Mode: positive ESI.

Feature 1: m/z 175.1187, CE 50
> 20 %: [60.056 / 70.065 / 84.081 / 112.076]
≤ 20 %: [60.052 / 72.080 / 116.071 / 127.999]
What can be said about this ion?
Likely Arginine, NC(N)=NCCCC(N)C(=O)O (C6H14N4O2, [M+H]+). Class: Carboxylic acids and derivatives. (p = 0.73). Eluted at 15.3 min.
Peak assignments: 116.071: C5H10NO2+ (piece *CCCC(N)C(=O)O); 84.081: C5H10N+; 72.080: C4H10N+; 70.065: C4H8N+
Ranked candidates for C6H14N4O2 [M+H]+: Arginine, NC(N)=NCCCC(N)C(=O)O (73%); something else (27%)

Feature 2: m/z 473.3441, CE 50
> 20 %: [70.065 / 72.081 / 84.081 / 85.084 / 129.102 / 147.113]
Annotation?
Ion formula probably C22H45N6O5+. (p = 0.77). Eluted at 15.3 min.
Peak assignments: 147.113: C6H15N2O2+; 129.102: C6H13N2O+; 84.081: C5H10N+; 72.081: C4H10N+; 70.065: C4H8N+

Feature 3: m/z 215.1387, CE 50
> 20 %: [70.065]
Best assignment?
Likely H-Pro-Val-OH, CC(C)C(NC(=O)C1CCCN1)C(=O)O or a close isomer (C10H18N2O3, [M+H]+). (p = 0.78). Eluted at 15.3 min.
Peak assignments: 70.065: C4H8N+
Ranked candidates for C10H18N2O3 [M+H]+: H-Pro-Val-OH, CC(C)C(NC(=O)C1CCCN1)C(=O)O (78%); something else (22%)

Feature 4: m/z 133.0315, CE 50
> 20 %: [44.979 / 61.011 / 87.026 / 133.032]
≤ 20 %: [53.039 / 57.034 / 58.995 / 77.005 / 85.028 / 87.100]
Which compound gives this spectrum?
Ion C5H9O2S+, likely [M+H]+ of C5H8O2S; structure open. (p = 0.73) The spectrum may be mixed. Eluted at 15.3 min.
Peak assignments: 133.032: precursor; 87.026: C4H7S+; 85.028: C4H5O2+; 77.005: C2H5OS+; 61.011: C2H5S+; 58.995: C2H3S+; 57.034: C3H5O+; 53.039: C4H5+; 44.979: CHS+
Ranked candidates for C5H8O2S [M+H]+: 3-methylsulfanyloxolan-2-one, CSC1CCOC1=O (19%); something else (81%)

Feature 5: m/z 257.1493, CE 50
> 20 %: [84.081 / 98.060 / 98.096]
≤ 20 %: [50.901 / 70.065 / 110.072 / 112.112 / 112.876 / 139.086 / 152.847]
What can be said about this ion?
Ion C12H21N2O4+, likely [M+H]+ of C12H20N2O4; structure open. Class: Carboxylic acids and derivatives. (p = 0.73) The spectrum may be mixed. Eluted at 15.3 min.
Peak assignments: 139.086: C7H11N2O+; 112.112: C7H14N+; 98.096: C6H12N+; 98.060: C5H8NO+; 84.081: C5H10N+; 70.065: C4H8N+
Ranked candidates for C12H20N2O4 [M+H]+: CCC(C)C(NC(=O)CN1CCCC1=O)C(=O)O (10%); CC(C)CC(NC(=O)C1CCCN1C=O)C(=O)O (in silico) (6%); CCC(C)C(NC(=O)C1CCCN1C=O)C(=O)O (in silico) (5%); CC(C)CC(NC(=O)CN1CCCC1=O)C(=O)O (3%); something else (76%)

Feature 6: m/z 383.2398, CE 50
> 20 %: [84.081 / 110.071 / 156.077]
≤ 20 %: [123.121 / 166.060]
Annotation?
Ion formula probably C17H31N6O4+. (p = 0.54). Eluted at 15.3 min.
Peak assignments: 166.060: C7H8N3O2+; 156.077: C6H10N3O2+; 110.071: C5H8N3+; 84.081: C5H10N+
Ranked candidates for C17H30N6O4 [M+H]+: CC(C)C(N)C(=O)NC(Cc1cnc[nH]1)C(=O)NC(CCCCN)C(=O)O (6%); CC(C)C(NC(=O)C(N)Cc1cnc[nH]1)C(=O)NC(CCCCN)C(=O)O (5%); CC(C)C(NC(=O)C(N)CCCCN)C(=O)NC(Cc1cnc[nH]1)C(=O)O (3%); CC(C)C(N)C(=O)NC(CCCCN)C(=O)NC(Cc1cnc[nH]1)C(=O)O (3%); something else (83%)

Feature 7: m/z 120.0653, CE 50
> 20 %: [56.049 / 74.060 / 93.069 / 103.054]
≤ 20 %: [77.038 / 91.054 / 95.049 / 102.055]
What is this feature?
The ion is C4H10NO3+. Eluted at 15.3 min.

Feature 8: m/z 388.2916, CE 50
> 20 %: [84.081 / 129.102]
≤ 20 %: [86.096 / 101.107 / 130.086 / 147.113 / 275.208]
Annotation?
Ion C18H38N5O4+, likely [M+H]+ of C18H37N5O4; structure open. (p = 0.99). Eluted at 15.3 min.
Peak assignments: 147.113: C6H15N2O2+; 130.086: C6H12NO2+; 129.102: C6H13N2O+; 101.107: C5H13N2+; 86.096: C5H12N+; 84.081: C5H10N+
Ranked candidates for C18H37N5O4 [M+H]+: lysylleucyllysine, CC(C)CC(NC(=O)C(N)CCCCN)C(=O)NC(CCCCN)C(=O)O (13%); leucyllysyllysine, CC(C)CC(N)C(=O)NC(CCCCN)C(=O)NC(CCCCN)C(=O)O (4%); lysylisoleucyllysine, CCC(C)C(NC(=O)C(N)CCCCN)C(=O)NC(CCCCN)C(=O)O (4%); something else (79%)

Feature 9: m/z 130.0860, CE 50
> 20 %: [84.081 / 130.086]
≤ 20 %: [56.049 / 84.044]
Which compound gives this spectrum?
Tentatively Pipecolic acid, O=C(O)C1CCCCN1 (C6H11NO2, [M+H]+). Class: Carboxylic acids and derivatives. (p = 0.70). Eluted at 15.3 min.
Peak assignments: 130.086: precursor; 84.081: C5H10N+; 84.044: C4H6NO+
Ranked candidates for C6H11NO2 [M+H]+: Pipecolic acid, O=C(O)C1CCCCN1 (70%); something else (30%)

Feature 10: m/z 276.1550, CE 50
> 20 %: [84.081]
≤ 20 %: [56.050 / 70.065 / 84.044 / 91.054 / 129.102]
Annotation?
[M+H]+ of C11H21N3O5; a weak lead is lysylglutamic acid, NCCCCC(N)C(=O)NC(CCC(=O)O)C(=O)O or something close to it. (p = 0.53). Eluted at 15.3 min.
Peak assignments: 129.102: C6H13N2O+; 91.054: C7H7+; 84.081: C5H10N+; 70.065: C4H8N+
Ranked candidates for C11H21N3O5 [M+H]+: lysylglutamic acid, NCCCCC(N)C(=O)NC(CCC(=O)O)C(=O)O (53%); gamma-Glutamyllysine, NCCCCC(NC(=O)CCC(N)C(=O)O)C(=O)O (3%); something else (44%)

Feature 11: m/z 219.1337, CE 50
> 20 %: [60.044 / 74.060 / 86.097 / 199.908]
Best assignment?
Ion C9H19N2O4+, likely [M+H]+ of C9H18N2O4; structure open. (p = 0.83). Eluted at 15.3 min.
Peak assignments: 86.097: C5H12N+; 74.060: C3H8NO+; 60.044: C2H6NO+

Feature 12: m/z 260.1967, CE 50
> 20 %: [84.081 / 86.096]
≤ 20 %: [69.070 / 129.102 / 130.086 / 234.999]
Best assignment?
[M+H]+ of C12H25N3O3; a weak lead is H-Lys-Leu-OH, CC(C)CC(NC(=O)C(N)CCCCN)C(=O)O or something close to it. (p = 0.55). Eluted at 15.3 min.
Peak assignments: 130.086: C6H12NO2+; 129.102: C6H13N2O+; 86.096: C5H12N+; 84.081: C5H10N+; 69.070: C5H9+
Ranked candidates for C12H25N3O3 [M+H]+: H-Lys-Leu-OH, CC(C)CC(NC(=O)C(N)CCCCN)C(=O)O (55%); Lysyl-Isoleucine, CCC(C)C(NC(=O)C(N)CCCCN)C(=O)O (4%); something else (41%)

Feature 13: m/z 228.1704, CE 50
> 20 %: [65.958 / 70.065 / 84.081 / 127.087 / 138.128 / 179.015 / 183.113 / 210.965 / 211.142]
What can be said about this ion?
The ion is C11H22N3O2+. This scan alone may not settle the call. (p = 0.97). Eluted at 15.3 min.
Peak assignments: 183.113: C9H15N2O2+; 138.128: C9H16N+; 127.087: C6H11N2O+; 84.081: C5H10N+; 70.065: C4H8N+
Ranked candidates for C11H21N3O2 [M+H]+: CC(C)CC1NC(=O)C(CCCN)NC1=O (in silico) (6%); 3-(4-aminobutyl)-6-propan-2-ylpiperazine-2,5-dione, CC(C)C1NC(=O)C(CCCCN)NC1=O (in silico) (4%); something else (90%)

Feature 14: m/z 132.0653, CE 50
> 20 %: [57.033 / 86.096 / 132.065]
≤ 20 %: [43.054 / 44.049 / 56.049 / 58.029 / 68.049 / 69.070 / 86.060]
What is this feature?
The ion is C5H10NO3+. Much of the strong signal is not assigned to this ion. The spectrum may be mixed. Eluted at 15.3 min.

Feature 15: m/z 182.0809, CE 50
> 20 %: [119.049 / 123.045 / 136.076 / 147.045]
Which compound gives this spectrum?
Tentatively Tyrosine, NC(Cc1ccc(O)cc1)C(=O)O (C9H11NO3, [M+H]+). (p = 0.61). Eluted at 15.3 min.
Peak assignments: 136.076: C8H10NO+; 123.045: C7H7O2+; 119.049: C8H7O+
Ranked candidates for C9H11NO3 [M+H]+: Tyrosine, NC(Cc1ccc(O)cc1)C(=O)O (61%); something else (39%)

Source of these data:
Source: Escherichia coli
Acquired on: Thermo Orbitrap Exploris 240
Time: 4 h
Dose: 4x MIC
Strain: clinical isolate
Material: culture supernatant
Study: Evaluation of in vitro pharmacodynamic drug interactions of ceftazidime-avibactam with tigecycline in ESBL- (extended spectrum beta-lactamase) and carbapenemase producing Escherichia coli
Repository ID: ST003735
